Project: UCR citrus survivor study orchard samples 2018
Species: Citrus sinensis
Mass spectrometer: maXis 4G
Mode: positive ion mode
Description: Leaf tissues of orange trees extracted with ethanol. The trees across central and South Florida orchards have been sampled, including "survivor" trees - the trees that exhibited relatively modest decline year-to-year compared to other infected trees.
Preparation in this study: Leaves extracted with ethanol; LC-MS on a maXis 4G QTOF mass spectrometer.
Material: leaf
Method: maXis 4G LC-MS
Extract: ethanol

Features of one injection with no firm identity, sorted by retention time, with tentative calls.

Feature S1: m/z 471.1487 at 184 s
229.085:999[C14H13O3+] 223.061:764 177.054:565[C10H9O3+] 207.063:496 471.147:416[C21H27O12+ (precursor)] 167.069:365[C9H11O3+] 175.039:259[C10H7O3+] 224.064:220 149.057:185 205.048:168[C11H9O4+] 385.112:161[C17H21O10+] 245.114:159 147.045:155 140.046:153[C7H8O3+•] 243.103:148 146.035:141[C9H6O2+•] 179.069:141[C10H11O3+] 155.071:137 367.103:137 384.121:124 230.092:111 231.052:105
Best ion formula, uncertain: C21H27O12+. A better scan would help confirm this.

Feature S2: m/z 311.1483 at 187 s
149.096:999[C10H13O+] 121.101:403[C9H13+] 93.069:330[C7H9+] 293.137:314[C16H21O5+] 167.104:123 81.034:122[C5H5O+] 311.145:118[C16H23O6+ (precursor)] 294.140:113 150.103:95 139.108:72 123.041:66 91.053:63 121.063:56 122.102:51 119.075:50 105.068:43 207.072:41 165.092:39 109.101:38 266.065:38 277.778:38 177.057:35
Ion formula C16H23O6+; adduct and structure open. A better scan would help confirm this.

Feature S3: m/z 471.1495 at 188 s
229.085:999[C14H13O3+] 177.054:815[C10H9O3+] 471.148:589[C21H27O12+ (precursor)] 207.065:306[C11H11O4+] 223.061:227 167.069:215[C9H11O3+] 175.038:214[C10H7O3+] 469.172:195 205.052:194 121.064:168[C8H9O+] 469.200:158 178.055:152 147.043:146[C9H7O2+] 224.066:132 383.121:129 367.116:125 189.053:118 140.047:117[C7H8O3+•] 209.151:117 271.131:117[C17H19O3+] 123.079:115 325.097:114
Ion C21H27O12+, likely [M+H]+ of C21H26O12; structure open.
Ranked candidates for C21H26O12 [M+H]+: Cc1cc(=O)oc2cc(OC3OC(COC4OCC(O)C(O)C4O)C(O)C(O)C3O)ccc12 0.23; other 0.77

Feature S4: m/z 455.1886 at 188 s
229.086:999[C14H13O3+] 455.189:270[C20H32NaO10+ (precursor)] 369.153:268[C18H25O8+] 230.088:126 175.038:92[C10H7O3+] 191.141:57 209.157:54 187.039:47[C11H7O3+] 370.154:44 121.066:33 309.126:30 367.136:29 162.042:26 147.118:26 323.082:24 203.070:24 453.198:22 119.084:21 412.192:21 159.038:20
Ion C20H32NaO10+, likely [M+Na]+ of C20H32O10; structure open. A better scan would help confirm this.

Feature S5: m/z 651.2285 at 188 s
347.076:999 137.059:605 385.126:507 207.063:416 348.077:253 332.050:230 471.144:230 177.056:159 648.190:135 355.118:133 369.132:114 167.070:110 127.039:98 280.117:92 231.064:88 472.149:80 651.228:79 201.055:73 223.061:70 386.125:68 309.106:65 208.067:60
Best ion formula, uncertain: C31H39O15+.

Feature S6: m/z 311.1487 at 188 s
149.096:999[C10H13O+] 93.069:240[C7H9+] 121.099:237 167.108:233 311.150:162[C16H23O6+ (precursor)] 147.043:119[C9H7O2+] 85.029:118[C4H5O2+] 257.083:114 145.029:96 293.160:95 229.084:88[C14H13O3+] 127.951:82 201.055:77 243.061:75 309.157:75 279.097:70 181.019:69 271.104:65 280.073:65 95.051:64 281.119:62 193.117:60
Best ion formula, uncertain: C16H23O6+.

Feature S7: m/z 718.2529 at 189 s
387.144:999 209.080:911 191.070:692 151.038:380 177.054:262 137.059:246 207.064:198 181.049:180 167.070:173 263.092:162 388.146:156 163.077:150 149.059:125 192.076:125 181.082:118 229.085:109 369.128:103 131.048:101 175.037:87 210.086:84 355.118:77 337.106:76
Small ions: 167.070 C9H11O3+, 137.059 C8H9O2+. No confident formula. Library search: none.

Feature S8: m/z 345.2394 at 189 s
81.030:999[C3H6NaO+] 243.171:719[C15H24NaO+] 125.058:614 163.146:144 244.172:126 191.072:124 221.192:124 246.039:112 181.090:110 123.040:105 147.122:105 162.067:103 97.996:101 158.997:101 274.038:101 147.044:96 215.072:96 126.059:92 81.067:87 93.042:87 137.058:87[C8H9O2+] 210.064:87
Best ion formula, uncertain: C20H34NaO3+.

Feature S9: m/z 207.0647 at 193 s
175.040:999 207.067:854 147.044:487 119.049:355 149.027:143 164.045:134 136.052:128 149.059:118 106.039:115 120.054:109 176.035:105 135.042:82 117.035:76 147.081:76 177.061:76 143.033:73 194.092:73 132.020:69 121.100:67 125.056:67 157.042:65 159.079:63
Small ions: 106.039 C5H4N3+. No confident formula. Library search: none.

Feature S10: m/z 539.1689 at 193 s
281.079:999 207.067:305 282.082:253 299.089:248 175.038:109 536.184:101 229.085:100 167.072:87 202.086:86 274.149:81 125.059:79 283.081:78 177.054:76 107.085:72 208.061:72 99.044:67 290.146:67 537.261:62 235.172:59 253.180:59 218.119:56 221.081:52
Best ion formula, uncertain: C30H28NaO8+. A better scan would help confirm this.

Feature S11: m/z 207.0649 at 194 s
207.065:999[C11H11O4+ (precursor)] 175.039:800[C10H7O3+] 147.042:276 119.048:192[C8H7O+] 91.055:157[C7H7+] 176.036:108 149.022:79 132.021:74 191.110:61 187.033:56 172.121:49 149.059:48[C9H9O2+] 174.063:46 166.092:44 134.040:39 148.047:39 105.072:38 106.040:37 144.057:37 173.025:37 181.085:36 188.062:36
Ion formula C11H11O4+; adduct and structure open. A better scan would help confirm this.

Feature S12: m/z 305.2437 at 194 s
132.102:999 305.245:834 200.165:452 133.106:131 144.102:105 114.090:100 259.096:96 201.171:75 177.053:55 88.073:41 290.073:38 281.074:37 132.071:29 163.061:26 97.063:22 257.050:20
Small ions: 144.102 C7H14NO2+, 132.102 C6H14NO2+. No confident formula. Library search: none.

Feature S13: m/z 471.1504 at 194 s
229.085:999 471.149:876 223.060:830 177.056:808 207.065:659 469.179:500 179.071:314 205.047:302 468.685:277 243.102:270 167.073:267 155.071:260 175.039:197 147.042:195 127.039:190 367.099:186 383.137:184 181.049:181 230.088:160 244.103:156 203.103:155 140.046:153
Best ion formula, uncertain: C21H27O12+. A better scan would help confirm this.

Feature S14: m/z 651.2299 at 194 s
137.059:999[C8H9O2+] 385.125:423[C21H21O7+] 207.065:391[C11H11O4+] 471.150:382 177.053:267[C10H9O3+] 167.069:190[C9H11O3+] 223.059:188[C11H11O5+] 347.080:185[C10H19O13+] 205.049:182[C11H9O4+] 386.132:176 472.151:165 175.037:154[C10H7O3+] 325.104:154 332.110:101[C14H20O9+•] 332.051:99 355.119:95 231.065:91 261.075:82[C14H13O5+] 365.105:81 249.077:79 307.097:75 127.037:74
Best ion formula, uncertain: C31H39O15+.
Ranked candidates for C31H38O15 [M+H]+: COc1cc(C2Oc3c(OC)cc(C=CC(=O)OCC4OC(OC(C)(C)C(=O)O)C(O)C(O)C4O)cc3C2CO)cc(OC)c1O (in silico) 0.10; other 0.90

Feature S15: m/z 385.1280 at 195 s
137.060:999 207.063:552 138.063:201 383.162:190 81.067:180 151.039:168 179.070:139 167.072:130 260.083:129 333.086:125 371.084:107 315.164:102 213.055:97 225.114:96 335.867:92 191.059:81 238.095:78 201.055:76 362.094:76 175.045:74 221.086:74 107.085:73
Best ion formula, uncertain: C21H21O7+. Much of the strong signal is not assigned to this ion.
